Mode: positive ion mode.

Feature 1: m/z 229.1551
84.080 26 C5H10N+
119.964 6
129.102 42 C6H13N2O+
130.086 34 C6H12NO2+
138.101 9
147.110 28
152.125 16
163.047 15
168.137 9 C10H18NO+
184.023 7
184.155 7
193.135 8
207.012 12
209.089 14
213.123 10 C10H17N2O3+
229.154 100 C11H21N2O3+ precursor
Identity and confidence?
Ion C11H21N2O3+, likely [M+H]+ of C11H20N2O3; structure open. Class: Carboxylic acids and derivatives. This scan alone may not settle the call. Confidence 0.75. Eluted at 103 s.

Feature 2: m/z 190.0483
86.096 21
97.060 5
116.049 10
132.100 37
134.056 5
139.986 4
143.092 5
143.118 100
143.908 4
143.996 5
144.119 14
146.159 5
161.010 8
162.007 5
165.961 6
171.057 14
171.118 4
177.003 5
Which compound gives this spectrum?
Tentative composition C10H8NO3+. This scan alone may not settle the call. Much of the strong signal is not assigned to this ion. Eluted at 103 s.

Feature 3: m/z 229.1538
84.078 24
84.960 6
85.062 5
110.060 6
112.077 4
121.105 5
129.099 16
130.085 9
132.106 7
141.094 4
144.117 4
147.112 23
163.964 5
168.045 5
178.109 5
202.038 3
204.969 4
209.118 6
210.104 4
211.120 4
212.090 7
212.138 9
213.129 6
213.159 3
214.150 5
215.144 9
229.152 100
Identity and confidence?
Ion C11H21N2O3+, likely [M+H]+ of C11H20N2O3; structure open. Eluted at 104 s.

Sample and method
Organism: Homo sapiens
Instrument: maXis
Study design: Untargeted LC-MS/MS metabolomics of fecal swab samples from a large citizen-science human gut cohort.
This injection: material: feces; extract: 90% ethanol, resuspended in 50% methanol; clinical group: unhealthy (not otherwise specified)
Study: AmericanGut3K dataset
